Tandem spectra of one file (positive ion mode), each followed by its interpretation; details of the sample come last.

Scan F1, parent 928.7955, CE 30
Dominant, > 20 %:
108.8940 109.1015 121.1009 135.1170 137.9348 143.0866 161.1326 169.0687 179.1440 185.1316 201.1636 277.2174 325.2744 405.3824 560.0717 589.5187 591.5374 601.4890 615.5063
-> Ion formula probably C58H106NO7+. This scan alone may not settle the call. Confidence 0.70. Observed at 1171 s.
Fragment ions: 109.1015 C8H13+ | 121.1009 C9H13+ | 135.1170 C10H15+ | 161.1326 C12H17+ | 185.1316 C14H17+ | 201.1636 C15H21+ | 589.5187 C38H69O4+ | 591.5374 C41H69NO+•

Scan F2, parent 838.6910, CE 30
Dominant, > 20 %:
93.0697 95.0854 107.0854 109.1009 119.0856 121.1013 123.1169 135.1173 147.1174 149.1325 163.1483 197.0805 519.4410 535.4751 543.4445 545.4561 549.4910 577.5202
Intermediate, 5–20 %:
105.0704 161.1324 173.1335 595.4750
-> Ion formula probably C53H92NO6+. Confidence 0.80. The spectrum may be mixed. Observed at 1170 s.
Fragment ions: 93.0697 C7H9+ | 95.0854 C7H11+ | 105.0704 C8H9+ | 107.0854 C8H11+ | 109.1009 C8H13+ | 119.0856 C9H11+ | 121.1013 C9H13+ | 123.1169 C9H15+ | 135.1173 C10H15+ | 147.1174 C11H15+ | 149.1325 C11H17+ | 161.1324 C12H17+ | 163.1483 C12H19+ | 197.0805 C10H13O4+ | 519.4410 C33H59O4+ | 535.4751 C37H61NO+• | 545.4561 C35H61O4+ | 577.5202 C40H67NO+•

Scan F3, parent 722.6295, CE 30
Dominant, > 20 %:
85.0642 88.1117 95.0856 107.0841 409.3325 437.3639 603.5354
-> The ion is C44H84NO6+. This scan alone may not settle the call. Observed at 1171 s.

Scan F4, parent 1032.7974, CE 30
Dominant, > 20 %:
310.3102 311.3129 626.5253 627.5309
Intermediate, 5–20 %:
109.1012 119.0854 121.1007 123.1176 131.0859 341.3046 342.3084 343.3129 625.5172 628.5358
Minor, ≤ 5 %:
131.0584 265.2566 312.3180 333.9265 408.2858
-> The ion is C61H111NO9P+. This scan alone may not settle the call. Observed at 1170 s.

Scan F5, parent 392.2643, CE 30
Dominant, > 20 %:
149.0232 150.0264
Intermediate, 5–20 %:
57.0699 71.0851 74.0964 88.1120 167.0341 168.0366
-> Ion formula probably C19H38NO7+. This ion alone may not settle the call. Confidence 0.74. The spectrum may be mixed. Observed at 1170 s.
Fragment ions: 57.0699 C4H9+ | 71.0851 C5H11+ | 74.0964 C4H12N+ | 88.1120 C5H14N+ | 149.0232 C8H5O3+ | 167.0341 C8H7O4+

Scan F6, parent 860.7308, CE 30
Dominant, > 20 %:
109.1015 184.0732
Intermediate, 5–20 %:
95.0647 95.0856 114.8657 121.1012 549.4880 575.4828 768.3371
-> Small ions: 121.1012 C9H13+, 95.0856 C7H11+. Observed at 1171 s.

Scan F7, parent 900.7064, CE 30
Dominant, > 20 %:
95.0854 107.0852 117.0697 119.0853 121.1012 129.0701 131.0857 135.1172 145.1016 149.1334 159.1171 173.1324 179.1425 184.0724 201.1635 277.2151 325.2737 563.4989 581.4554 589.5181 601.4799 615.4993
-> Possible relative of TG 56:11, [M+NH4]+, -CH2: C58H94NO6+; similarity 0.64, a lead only. Small ions: 173.1324 C13H17+, 131.0857 C10H11+, 129.0701 C10H9+, 121.1012 C9H13+, 119.0853 C9H11+, 117.0697 C9H9+, 107.0852 C8H11+, 95.0854 C7H11+. The spectrum may be mixed. Observed at 1171 s.

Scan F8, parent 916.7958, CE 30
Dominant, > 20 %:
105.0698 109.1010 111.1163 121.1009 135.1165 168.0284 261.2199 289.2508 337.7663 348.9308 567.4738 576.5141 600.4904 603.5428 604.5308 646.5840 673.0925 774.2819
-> Ion formula probably C57H106NO7+. Confidence 0.53. Observed at 1171 s.
Fragment ions: 105.0698 C8H9+ | 109.1010 C8H13+ | 111.1163 C8H15+ | 121.1009 C9H13+ | 135.1165 C10H15+ | 168.0284 C7H6NO4+ | 261.2199 C18H29O+

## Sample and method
Sample origin: Caenorhabditis elegans
Mass spectrometer: Thermo Orbitrap ID-X Tribrid
Time: day 1 adult
Genotype: wild type
Medium: NGM plates with OP50, 51 mM NaCl
Material: whole worms (day 1 adults)
Method: positive mode lipidomics, C18
Sample: sample source: C.Elegans tissue
Project: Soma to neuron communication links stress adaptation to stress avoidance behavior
